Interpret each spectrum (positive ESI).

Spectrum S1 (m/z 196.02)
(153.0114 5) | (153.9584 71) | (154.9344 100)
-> Reads as inorganic or metal-containing ion. Estimated probability 0.65. Observed at 22.2 min.

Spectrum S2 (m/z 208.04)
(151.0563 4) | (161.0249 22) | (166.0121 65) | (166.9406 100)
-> Reads as inorganic or metal-containing ion. A better scan would help confirm this. Estimated probability 0.75. Observed at 22.2 min.

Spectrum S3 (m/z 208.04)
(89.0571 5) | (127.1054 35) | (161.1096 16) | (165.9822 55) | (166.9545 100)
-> Reads as inorganic or metal-containing ion. A better scan would help confirm this. Estimated probability 0.75. Observed at 22.2 min.

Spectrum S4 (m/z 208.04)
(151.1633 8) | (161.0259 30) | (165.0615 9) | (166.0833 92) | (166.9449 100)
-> Reads as inorganic or metal-containing ion. A better scan would help confirm this. Estimated probability 0.78. Observed at 22.2 min.

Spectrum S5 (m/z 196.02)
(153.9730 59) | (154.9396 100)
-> Reads as inorganic or metal-containing ion. Estimated probability 0.80. Observed at 22.2 min.

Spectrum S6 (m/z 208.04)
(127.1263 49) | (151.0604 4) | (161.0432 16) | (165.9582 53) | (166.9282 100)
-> Reads as inorganic or metal-containing ion. A better scan would help confirm this. Estimated probability 0.75. Observed at 22.2 min.

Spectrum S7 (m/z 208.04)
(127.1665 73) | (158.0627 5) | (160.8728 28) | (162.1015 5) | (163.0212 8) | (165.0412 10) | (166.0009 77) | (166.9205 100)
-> Reads as inorganic or metal-containing ion. A better scan would help confirm this. Estimated probability 0.66. Observed at 22.2 min.

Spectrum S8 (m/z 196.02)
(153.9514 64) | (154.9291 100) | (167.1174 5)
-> Reads as inorganic or metal-containing ion. Estimated probability 0.65. Observed at 22.3 min.

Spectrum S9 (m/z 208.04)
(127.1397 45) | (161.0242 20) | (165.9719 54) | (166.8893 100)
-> Reads as inorganic or metal-containing ion. A better scan would help confirm this. Estimated probability 0.73. Observed at 22.3 min.

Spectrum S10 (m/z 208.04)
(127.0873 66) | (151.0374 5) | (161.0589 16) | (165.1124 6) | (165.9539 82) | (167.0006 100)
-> Reads as inorganic or metal-containing ion. A better scan would help confirm this. Estimated probability 0.78. Observed at 22.3 min.

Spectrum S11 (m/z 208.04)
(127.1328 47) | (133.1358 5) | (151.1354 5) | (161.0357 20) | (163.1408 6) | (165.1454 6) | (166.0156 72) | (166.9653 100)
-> Reads as inorganic or metal-containing ion. A better scan would help confirm this. Estimated probability 0.78. Observed at 22.3 min.

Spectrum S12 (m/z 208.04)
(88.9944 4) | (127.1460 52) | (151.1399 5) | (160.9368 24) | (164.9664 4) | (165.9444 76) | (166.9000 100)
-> Reads as inorganic or metal-containing ion. A better scan would help confirm this. Estimated probability 0.78. Observed at 22.3 min.

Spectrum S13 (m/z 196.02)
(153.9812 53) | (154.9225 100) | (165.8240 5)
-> Reads as inorganic or metal-containing ion. Estimated probability 0.65. Observed at 22.3 min.

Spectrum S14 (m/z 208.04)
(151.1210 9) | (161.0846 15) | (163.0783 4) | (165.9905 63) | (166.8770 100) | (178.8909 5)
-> Reads as inorganic or metal-containing ion. A better scan would help confirm this. Estimated probability 0.78. Observed at 22.3 min.

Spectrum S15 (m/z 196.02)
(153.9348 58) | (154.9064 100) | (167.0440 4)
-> Reads as inorganic or metal-containing ion. A better scan would help confirm this. Estimated probability 0.78. Observed at 22.4 min.

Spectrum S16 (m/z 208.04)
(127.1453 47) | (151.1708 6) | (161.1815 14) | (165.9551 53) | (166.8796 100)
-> Reads as inorganic or metal-containing ion. A better scan would help confirm this. Estimated probability 0.54. Observed at 22.4 min.

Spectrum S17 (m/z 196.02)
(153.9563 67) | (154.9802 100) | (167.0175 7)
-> Reads as inorganic or metal-containing ion. Estimated probability 0.65. Observed at 22.4 min.

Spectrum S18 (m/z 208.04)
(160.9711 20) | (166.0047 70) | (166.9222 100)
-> Reads as inorganic or metal-containing ion. Estimated probability 0.80. Observed at 22.4 min.

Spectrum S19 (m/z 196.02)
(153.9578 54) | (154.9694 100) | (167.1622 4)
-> Reads as inorganic or metal-containing ion. Estimated probability 0.65. Observed at 22.4 min.

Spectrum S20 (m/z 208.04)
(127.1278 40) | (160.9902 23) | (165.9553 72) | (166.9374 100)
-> Reads as inorganic or metal-containing ion. A better scan would help confirm this. Estimated probability 0.76. Observed at 22.4 min.

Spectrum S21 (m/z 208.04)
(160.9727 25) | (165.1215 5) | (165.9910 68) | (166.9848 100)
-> Reads as inorganic or metal-containing ion. A better scan would help confirm this. Estimated probability 0.76. Observed at 22.4 min.

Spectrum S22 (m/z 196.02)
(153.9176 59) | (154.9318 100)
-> Reads as inorganic or metal-containing ion. Estimated probability 0.65. Observed at 22.4 min.

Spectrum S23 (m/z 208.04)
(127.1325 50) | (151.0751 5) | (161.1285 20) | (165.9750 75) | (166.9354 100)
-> Reads as inorganic or metal-containing ion. A better scan would help confirm this. Estimated probability 0.78. Observed at 22.4 min.

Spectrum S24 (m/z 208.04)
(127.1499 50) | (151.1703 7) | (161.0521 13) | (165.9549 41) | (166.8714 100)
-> Reads as inorganic or metal-containing ion. Estimated probability 0.80. Observed at 22.5 min.

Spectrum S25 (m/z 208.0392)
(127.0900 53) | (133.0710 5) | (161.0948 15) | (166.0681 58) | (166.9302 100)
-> Reads as inorganic or metal-containing ion. A better scan would help confirm this. Estimated probability 0.77. Observed at 22.5 min.

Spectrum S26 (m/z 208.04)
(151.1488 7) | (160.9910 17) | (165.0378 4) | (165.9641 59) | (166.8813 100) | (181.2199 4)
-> Reads as inorganic or metal-containing ion. Estimated probability 0.65. Observed at 22.5 min.

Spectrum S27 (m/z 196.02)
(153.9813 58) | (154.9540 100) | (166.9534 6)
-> Reads as inorganic or metal-containing ion. A better scan would help confirm this. Estimated probability 0.78. Observed at 22.5 min.

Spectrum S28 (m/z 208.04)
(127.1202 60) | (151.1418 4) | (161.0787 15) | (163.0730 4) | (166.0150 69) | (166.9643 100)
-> Reads as inorganic or metal-containing ion. A better scan would help confirm this. Estimated probability 0.77. Observed at 22.5 min.

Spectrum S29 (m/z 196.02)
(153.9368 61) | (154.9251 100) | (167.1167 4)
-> Reads as inorganic or metal-containing ion. A better scan would help confirm this. Estimated probability 0.78. Observed at 22.5 min.

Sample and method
Species: Thalassiosira pseudonana
Mass spectrometer: Thermo Scientific LTQ FT Ultra
Method: reverse phase LC, LTQ FT Ultra, ESI positive
Extract: 90:10 water:acetonitrile
Project: MetaboLights MTBLS144 - GNPS Dissolved organic matter produced by Thalassiosira pseudonana
